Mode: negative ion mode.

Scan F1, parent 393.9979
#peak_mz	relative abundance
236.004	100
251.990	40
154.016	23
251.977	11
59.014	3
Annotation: Ranked ion formulas (unconfirmed): C10H8N3O14- 0.22. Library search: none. tR 4.7 min. CE 30.

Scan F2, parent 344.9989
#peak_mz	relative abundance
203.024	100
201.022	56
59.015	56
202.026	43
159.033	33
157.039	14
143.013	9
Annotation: Fragments with one fitting formula: 59.015 C2H3O2-. Ranked ion formulas (unconfirmed): C15H9N2O4S2- 0.47. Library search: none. The spectrum may be mixed. tR 4.5 min. CE 30.

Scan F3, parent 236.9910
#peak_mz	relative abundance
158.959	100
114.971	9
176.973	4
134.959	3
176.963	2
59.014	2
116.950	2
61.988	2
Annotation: Reads as inorganic or metal-containing ion. tR 4.5 min. CE 30.

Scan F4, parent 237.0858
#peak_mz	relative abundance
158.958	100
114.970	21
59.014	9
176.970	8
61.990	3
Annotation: Best ion formula, uncertain: C11H13N2O4-. Much of the strong signal is not assigned to this ion. The spectrum may be mixed. tR 4.8 min. CE 30.

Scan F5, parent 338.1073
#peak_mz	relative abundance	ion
158.045	100	C6H8NO4-
248.978	88
160.963	5
59.016	3
Annotation: Best ion formula, uncertain: C12H20NO10-. The spectrum may be mixed. tR 4.8 min. CE 30.

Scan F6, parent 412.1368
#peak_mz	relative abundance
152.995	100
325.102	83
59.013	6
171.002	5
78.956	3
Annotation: Fragments with one fitting formula: 59.013 C2H3O2-. Ranked ion formulas (unconfirmed): C15H27NO10P- 0.16. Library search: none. tR 5.0 min. CE 30.

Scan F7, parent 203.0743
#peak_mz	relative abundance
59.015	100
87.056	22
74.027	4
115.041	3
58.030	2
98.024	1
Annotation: Fragments with one fitting formula: 59.015 C2H3O2-. Ranked ion formulas (unconfirmed): C9H15O3S- 0.24. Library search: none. tR 5.0 min. CE 30.

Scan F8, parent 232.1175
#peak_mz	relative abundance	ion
59.015	100	C2H3O2-
172.090	3
Annotation: Ion C10H18NO5-, likely [M-H]- of C10H19NO5; structure open. This scan alone may not settle the call. tR 4.7 min. CE 30.

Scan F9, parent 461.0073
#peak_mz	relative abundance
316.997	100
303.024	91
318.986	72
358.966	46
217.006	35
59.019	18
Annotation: Ranked ion formulas (unconfirmed): C16H14O14P- 0.43. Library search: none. tR 4.6 min. CE 30.

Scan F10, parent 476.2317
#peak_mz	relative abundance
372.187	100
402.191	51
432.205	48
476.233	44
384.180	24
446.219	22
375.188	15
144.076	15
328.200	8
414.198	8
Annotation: Losses from the precursor: CH2O to 446.219. Fragments with one fitting formula: 144.076 C5H10N3O2-. No confident formula. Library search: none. tR 5.2 min. CE 30.

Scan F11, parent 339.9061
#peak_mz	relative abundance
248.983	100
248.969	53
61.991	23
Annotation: Reads as inorganic or metal-containing ion. tR 4.6 min. CE 30.

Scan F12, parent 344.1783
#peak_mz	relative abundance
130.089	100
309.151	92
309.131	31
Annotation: The ion is C15H26N3O6-. This scan alone may not settle the call. Much of the strong signal is not assigned to this ion. tR 5.2 min. CE 30.

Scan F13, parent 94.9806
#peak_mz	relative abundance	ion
76.971	100	CHO2S- (H2O lost)
59.969	8
75.964	2
Annotation: The ion is CH3O3S-. This scan alone may not settle the call. tR 4.5 min. CE 30.
Chance of each structure for CH4O3S [M-H]-: Methanesulfonic acid, CS(=O)(=O)O, p=0.11; hydroxymethanesulfinic acid, O=S(O)CO, p=0.03; sulfanylmethanetriol, OC(O)(O)S, p=0.03; other, p=0.83

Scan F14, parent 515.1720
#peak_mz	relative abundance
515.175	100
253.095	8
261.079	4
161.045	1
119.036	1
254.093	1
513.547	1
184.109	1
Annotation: Ranked ion formulas (unconfirmed): C27H31O8S- 0.21. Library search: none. tR 5.2 min. CE 30.

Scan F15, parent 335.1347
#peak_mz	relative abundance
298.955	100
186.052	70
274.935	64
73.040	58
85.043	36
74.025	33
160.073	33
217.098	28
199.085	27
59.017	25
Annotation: Fragments with one fitting formula: 74.025 C2H4NO2-, 73.040 C2H5N2O-. Possible markers: 74.025 (glycinate). No confident formula. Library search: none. tR 4.8 min. CE 30.

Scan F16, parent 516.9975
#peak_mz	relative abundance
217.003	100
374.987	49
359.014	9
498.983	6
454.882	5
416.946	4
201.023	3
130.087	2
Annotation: Reads as metal adduct ion. tR 4.5 min. CE 30.

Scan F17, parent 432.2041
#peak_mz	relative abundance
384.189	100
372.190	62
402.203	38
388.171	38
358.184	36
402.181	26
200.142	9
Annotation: Ranked ion formulas (unconfirmed): C22H31N3O4P- 0.08. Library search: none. tR 5.2 min. CE 30.

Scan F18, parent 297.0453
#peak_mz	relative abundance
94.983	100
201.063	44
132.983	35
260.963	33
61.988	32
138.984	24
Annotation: Ranked ion formulas (unconfirmed): C12H14N2O3PS- 0.50. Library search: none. tR 5.1 min. CE 30.

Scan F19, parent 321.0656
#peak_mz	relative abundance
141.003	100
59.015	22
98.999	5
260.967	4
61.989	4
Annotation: Losses from the precursor: C6H12O6 to 141.003. Fragments with one fitting formula: 59.015 C2H3O2-. No confident formula. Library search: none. The spectrum may be mixed. tR 4.8 min. CE 30.

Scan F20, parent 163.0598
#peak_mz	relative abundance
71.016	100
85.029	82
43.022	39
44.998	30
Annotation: The ion is C6H11O5-. Much of the strong signal is not assigned to this ion. tR 5.0 min. CE 30.

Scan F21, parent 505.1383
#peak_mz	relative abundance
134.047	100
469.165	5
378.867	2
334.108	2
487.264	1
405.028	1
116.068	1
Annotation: Likely Rovafovir etalafenamide, CCOC(=O)C(C)NP(=O)(COC1C=C(F)C(n2cnc3c(N)ncnc32)O1)Oc1ccccc1 (C21H24FN6O6P, [M-H]-). tR 4.9 min. CE 30.
Chance of each structure for C21H24FN6O6P [M-H]-: Rovafovir etalafenamide, CCOC(=O)C(C)NP(=O)(COC1C=C(F)C(n2cnc3c(N)ncnc32)O1)Oc1ccccc1, p=0.72; other, p=0.28

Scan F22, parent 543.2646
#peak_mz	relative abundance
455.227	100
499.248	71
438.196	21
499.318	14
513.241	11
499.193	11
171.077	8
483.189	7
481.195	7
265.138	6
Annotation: Ranked ion formulas (unconfirmed): C33H36FN2O4- 0.97. Top candidate: [M-H]- of C33H37FN2O4. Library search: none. The spectrum may be mixed. tR 5.1 min. CE 30.

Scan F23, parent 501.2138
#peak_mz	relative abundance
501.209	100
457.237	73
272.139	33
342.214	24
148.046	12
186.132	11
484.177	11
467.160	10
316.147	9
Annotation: Ranked ion formulas (unconfirmed): C26H31F2N4O2S- 0.20. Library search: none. tR 5.1 min. CE 30.

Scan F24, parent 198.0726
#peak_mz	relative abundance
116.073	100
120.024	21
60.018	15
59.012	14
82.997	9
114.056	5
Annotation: Fragments with one fitting formula: 59.012 C2H3O2-. No confident formula. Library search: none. tR 4.9 min. CE 30.

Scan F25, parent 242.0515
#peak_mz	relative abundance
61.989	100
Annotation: The ion is C6H12NO9-. This scan alone may not settle the call. tR 4.8 min. CE 30.

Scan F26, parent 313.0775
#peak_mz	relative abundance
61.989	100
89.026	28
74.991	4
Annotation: Best ion formula, uncertain: C10H17O11-. This scan alone may not settle the call. Much of the strong signal is not assigned to this ion. The spectrum may be mixed. tR 5.0 min. CE 30.

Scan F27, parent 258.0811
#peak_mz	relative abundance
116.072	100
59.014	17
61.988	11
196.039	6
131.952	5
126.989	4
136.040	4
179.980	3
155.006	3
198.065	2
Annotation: Fragments with one fitting formula: 116.072 C5H10NO2-, 59.014 C2H3O2-. Ranked ion formulas (unconfirmed): C7H16NO9- 0.39. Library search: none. tR 4.9 min. CE 30.

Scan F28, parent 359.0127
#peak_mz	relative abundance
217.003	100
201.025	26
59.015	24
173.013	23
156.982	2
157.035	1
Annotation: Fragments with one fitting formula: 59.015 C2H3O2-. No confident formula. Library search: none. tR 4.5 min. CE 30.

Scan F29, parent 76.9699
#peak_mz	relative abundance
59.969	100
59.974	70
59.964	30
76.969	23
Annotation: Best ion formula, uncertain: CHO2S-. tR 4.5 min. CE 30.

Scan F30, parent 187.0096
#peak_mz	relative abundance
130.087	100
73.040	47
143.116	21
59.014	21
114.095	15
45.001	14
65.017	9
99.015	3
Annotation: No confident formula. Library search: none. The spectrum may be mixed. tR 4.5 min. CE 30.

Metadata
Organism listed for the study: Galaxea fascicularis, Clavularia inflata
MS platform: ABI Sciex 6600 TripleTOF
Study design: Two symbiotic corals, the stony coral Galaxea fascicularis and the soft coral Clavularia inflata, were exposed to acute heat stress (33 °C for 72 h) or kept at 27 °C. Whole holobiont metabolomes were compared to identify lineage-specific thermal responses.
Treatment: heat stress (33 °C)
Method: HILIC, negative mode
Material: whole coral holobiont
Time: 72 h
Sample: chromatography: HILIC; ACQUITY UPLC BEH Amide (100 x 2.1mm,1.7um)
Study: Lineage-Specific Thermal Tolerance Mechanisms in Stony and Soft Corals: Insights from Photophysiology and Metabolomics
Repository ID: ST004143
